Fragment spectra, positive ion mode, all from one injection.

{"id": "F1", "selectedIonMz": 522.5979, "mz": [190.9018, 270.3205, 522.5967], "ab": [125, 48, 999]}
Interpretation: Tentative composition C36H76N+. This scan alone may not settle the call. Observed at 9.6 min.

{"id": "F2", "selectedIonMz": 338.3411, "mz": [81.0696, 83.0853, 93.0693, 95.0858, 97.0642, 97.1004, 100.0755, 107.0848, 109.1012, 111.0813, 111.1162, 114.0909, 121.1008, 128.1063, 135.1165, 139.1116, 142.1232, 149.1319, 163.1477, 303.3028, 321.3141, 338.3399], "ab": [505, 999, 413, 530, 340, 785, 408, 463, 474, 463, 483, 606, 645, 552, 767, 366, 343, 890, 336, 327, 402, 501], "label": ["C6H9+", "C6H11+", "C7H9+", "C7H11+", "C6H9O+", "C7H13+", "C5H10NO+", "C8H11+", "C8H13+", "", "C8H15+", "C6H12NO+", "C9H13+", "C7H14NO+", "C10H15+", "C9H15O+", "", "C11H17+", "C12H19+", "C22H39+", "C22H41O+", "precursor"]}
Interpretation: Likely formula C22H43NO ([M+H]+, ion C22H44NO+). Class: Fatty Acyls. Observed at 9.3 min.

{"id": "F3", "selectedIonMz": 537.5359, "mz": [253.0396, 281.2961, 282.2792, 283.2816, 284.2887, 284.8189, 299.3056, 300.3016, 309.1083, 318.7918, 336.8074, 337.8065, 363.7897, 365.1706, 381.7981, 408.7932, 426.8005, 453.7863, 471.7874, 489.8075, 499.2696, 537.5345], "ab": [33, 185, 999, 202, 34, 35, 180, 42, 58, 70, 38, 35, 33, 44, 61, 59, 32, 43, 39, 40, 46, 33], "label": ["", "", "C18H36NO+", "", "", "", "C18H39N2O+", "", "", "", "", "", "", "", "", "", "", "", "", "", "", "precursor"]}
Interpretation: [M+H]+ of C34H68N2O2; a weak lead is N-[2-(hexadecanoylamino)ethyl]hexadecanamide, CCCCCCCCCCCCCCCC(=O)NCCNC(=O)CCCCCCCCCCCCCCC or something close to it. This scan alone may not settle the call. Observed at 10.0 min.
Candidates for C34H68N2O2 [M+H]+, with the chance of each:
N-[2-(hexadecanoylamino)ethyl]hexadecanamide, CCCCCCCCCCCCCCCC(=O)NCCNC(=O)CCCCCCCCCCCCCCC (55%)
none of these (45%)

{"id": "F4", "selectedIonMz": 565.5673, "mz": [281.2940, 282.2788, 283.2821, 284.2855, 299.3054, 300.3086, 309.3255, 310.3105, 311.3135, 312.3165, 327.3367, 328.3396, 565.5651], "ab": [176, 999, 211, 21, 231, 44, 185, 974, 215, 26, 224, 55, 80], "label": ["C18H37N2+", "C18H36NO+", "", "", "C18H39N2O+", "", "C20H41N2+", "C20H40NO+", "", "", "C20H43N2O+", "", "precursor"]}
Interpretation: Likely N-[2-(hexadecanoylamino)ethyl]octadecanamide, CCCCCCCCCCCCCCCCCC(=O)NCCNC(=O)CCCCCCCCCCCCCCC or a close isomer (C36H72N2O2, [M+H]+). Class: Fatty Acyls. Observed at 9.9 min.
Candidates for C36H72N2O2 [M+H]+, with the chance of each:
N-[2-(hexadecanoylamino)ethyl]octadecanamide, CCCCCCCCCCCCCCCCCC(=O)NCCNC(=O)CCCCCCCCCCCCCCC (73%)
none of these (27%)

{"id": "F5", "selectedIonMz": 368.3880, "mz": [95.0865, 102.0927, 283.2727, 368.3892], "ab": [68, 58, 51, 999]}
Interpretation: Tentative composition C24H50NO+. This scan alone may not settle the call. Observed at 10.5 min.

{"id": "F6", "selectedIonMz": 537.5355, "mz": [184.8866, 242.8477, 256.2619, 267.0036, 281.2942, 282.2785, 283.2872, 284.8121, 299.3039, 300.3083, 355.0707], "ab": [74, 59, 53, 57, 187, 999, 199, 67, 228, 66, 56], "label": ["", "", "C16H34NO+", "", "C18H37N2+", "C18H36NO+", "", "", "C18H39N2O+", "", ""]}
Interpretation: [M+H]+ of C34H68N2O2; a weak lead is N-[2-(hexadecanoylamino)ethyl]hexadecanamide, CCCCCCCCCCCCCCCC(=O)NCCNC(=O)CCCCCCCCCCCCCCC or something close to it. Class: Fatty Acyls. Observed at 9.4 min.
Candidates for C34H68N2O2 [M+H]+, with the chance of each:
N-[2-(hexadecanoylamino)ethyl]hexadecanamide, CCCCCCCCCCCCCCCC(=O)NCCNC(=O)CCCCCCCCCCCCCCC (67%)
none of these (33%)

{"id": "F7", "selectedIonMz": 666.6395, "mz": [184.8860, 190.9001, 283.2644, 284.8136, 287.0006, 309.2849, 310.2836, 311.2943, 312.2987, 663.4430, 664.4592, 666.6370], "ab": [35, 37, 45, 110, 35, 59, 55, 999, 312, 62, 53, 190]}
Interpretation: Likely siloxane background ion. This scan alone may not settle the call. Observed at 9.5 min.

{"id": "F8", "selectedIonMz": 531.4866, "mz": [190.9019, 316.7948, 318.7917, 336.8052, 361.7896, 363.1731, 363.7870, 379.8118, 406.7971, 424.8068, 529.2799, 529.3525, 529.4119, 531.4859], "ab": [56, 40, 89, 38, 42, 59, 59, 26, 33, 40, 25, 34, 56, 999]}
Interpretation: Ion formula C32H64N2NaO2+; adduct and structure open. This ion alone may not settle the call. Observed at 10.7 min.

{"id": "F9", "selectedIonMz": 509.5042, "mz": [226.2164, 243.2428, 253.2625, 254.2466, 255.2515, 271.2719, 272.2756, 281.2947, 282.2786, 283.2828, 284.2813, 299.3059, 300.3073, 309.3279, 310.3112, 311.3142, 327.3340, 507.3223, 509.5064], "ab": [219, 22, 152, 981, 171, 196, 47, 159, 999, 181, 25, 160, 35, 32, 197, 52, 29, 38, 27], "label": ["C14H28NO+", "", "C16H33N2+", "C16H32NO+", "", "C16H35N2O+", "", "C18H37N2+", "C18H36NO+", "", "", "C18H39N2O+", "", "", "", "", "", "", "precursor"]}
Interpretation: [M+H]+ of C32H64N2O2; a weak lead is N-[2-(tetradecanoylamino)ethyl]hexadecanamide, CCCCCCCCCCCCCCCC(=O)NCCNC(=O)CCCCCCCCCCCCC or something close to it. Class: Fatty Acyls. Observed at 10.7 min.
Candidates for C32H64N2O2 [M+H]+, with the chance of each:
N-[2-(tetradecanoylamino)ethyl]hexadecanamide, CCCCCCCCCCCCCCCC(=O)NCCNC(=O)CCCCCCCCCCCCC (50%)
none of these (50%)

{"id": "F10", "selectedIonMz": 537.5347, "mz": [236.2338, 252.2637, 256.2633, 264.2679, 265.2687, 274.7979, 281.2936, 282.2783, 283.2812, 299.3064, 300.3064, 309.1093, 318.7922, 319.7957, 336.8046, 363.7916, 381.7972, 408.7845, 426.7968, 453.7808, 471.7940, 489.8068], "ab": [65, 82, 48, 741, 123, 42, 79, 999, 166, 203, 75, 35, 76, 46, 119, 77, 124, 91, 79, 75, 48, 73], "label": ["", "", "C16H34NO+", "C18H34N+", "", "", "C18H37N2+", "C18H36NO+", "", "", "", "", "", "", "", "", "", "", "", "", "", ""]}
Interpretation: [M+H]+ of C34H68N2O2; a weak lead is N-[2-(hexadecanoylamino)ethyl]hexadecanamide, CCCCCCCCCCCCCCCC(=O)NCCNC(=O)CCCCCCCCCCCCCCC or something close to it. Class: Fatty Acyls. This scan alone may not settle the call. Observed at 10.9 min.
Candidates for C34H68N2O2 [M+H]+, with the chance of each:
N-[2-(hexadecanoylamino)ethyl]hexadecanamide, CCCCCCCCCCCCCCCC(=O)NCCNC(=O)CCCCCCCCCCCCCCC (68%)
none of these (32%)

{"id": "F11", "selectedIonMz": 454.4251, "mz": [71.0867, 85.1006, 93.0699, 121.1004, 138.1268, 139.1106, 139.1307, 166.1217, 167.1251, 184.1323, 185.1359, 268.2997, 269.3000, 270.3141, 271.3187, 272.3198, 352.3536, 408.4205, 409.4226, 436.4128, 437.4186], "ab": [26, 46, 38, 83, 546, 25, 74, 722, 70, 387, 63, 170, 40, 999, 209, 20, 22, 288, 78, 195, 89], "label": ["", "C6H13+", "", "C9H13+", "C9H16N+", "", "", "C10H16NO+", "", "C10H18NO2+", "", "C18H38N+", "", "C18H40N+", "", "", "", "C27H54NO+", "", "C28H54NO2+", ""]}
Interpretation: [M+H]+ of C28H55NO3; a weak lead is 10-(octadecylamino)-10-oxodecanoic acid, CCCCCCCCCCCCCCCCCCNC(=O)CCCCCCCCC(=O)O or something close to it. Class: Fatty Acyls. Observed at 9.2 min.
Candidates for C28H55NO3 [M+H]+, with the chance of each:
10-(octadecylamino)-10-oxodecanoic acid, CCCCCCCCCCCCCCCCCCNC(=O)CCCCCCCCC(=O)O (69%)
none of these (31%)

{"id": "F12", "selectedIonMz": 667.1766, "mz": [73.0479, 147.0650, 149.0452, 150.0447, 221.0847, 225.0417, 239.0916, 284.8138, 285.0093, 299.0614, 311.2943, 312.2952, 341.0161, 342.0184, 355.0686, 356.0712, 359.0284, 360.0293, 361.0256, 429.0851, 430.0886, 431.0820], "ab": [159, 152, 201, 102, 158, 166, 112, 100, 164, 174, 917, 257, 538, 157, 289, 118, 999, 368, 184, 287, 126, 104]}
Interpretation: Likely siloxane background ion. Observed at 9.5 min.

{"id": "F13", "selectedIonMz": 565.5667, "mz": [281.2955, 282.2779, 283.2840, 299.3058, 300.3103, 309.3256, 310.3107, 311.3133, 312.3203, 327.3352, 328.3409, 562.3990, 563.3829, 565.5620], "ab": [136, 840, 178, 214, 56, 155, 999, 198, 30, 235, 106, 36, 26, 71], "label": ["", "C18H36NO+", "", "C18H39N2O+", "", "C20H41N2+", "C20H40NO+", "", "", "C20H43N2O+", "", "", "", "precursor"]}
Interpretation: Likely N-[2-(hexadecanoylamino)ethyl]octadecanamide, CCCCCCCCCCCCCCCCCC(=O)NCCNC(=O)CCCCCCCCCCCCCCC or a close isomer (C36H72N2O2, [M+H]+). Class: Fatty Acyls. Observed at 10.5 min.
Candidates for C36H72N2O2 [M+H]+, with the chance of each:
N-[2-(hexadecanoylamino)ethyl]octadecanamide, CCCCCCCCCCCCCCCCCC(=O)NCCNC(=O)CCCCCCCCCCCCCCC (73%)
none of these (27%)

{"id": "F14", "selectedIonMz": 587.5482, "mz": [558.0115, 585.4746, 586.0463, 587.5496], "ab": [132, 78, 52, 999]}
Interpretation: Ion formula C36H72N2NaO2+; adduct and structure open. This ion alone may not settle the call. Observed at 10.5 min.

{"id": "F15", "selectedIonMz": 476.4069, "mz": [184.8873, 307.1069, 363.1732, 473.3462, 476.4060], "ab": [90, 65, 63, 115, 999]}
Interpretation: Ion formula C28H55NNaO3+; adduct and structure open. This ion alone may not settle the call. Observed at 9.2 min.

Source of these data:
Species: Acinonyx jubatus
Mass spectrometer: maXis
Study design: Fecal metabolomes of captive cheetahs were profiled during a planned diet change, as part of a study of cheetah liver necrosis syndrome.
Sample metadata: treatment: diet transition phase 3; material: feces; extract: 50% methanol; method: C18 UHPLC, maXis Q-TOF, positive mode
Project: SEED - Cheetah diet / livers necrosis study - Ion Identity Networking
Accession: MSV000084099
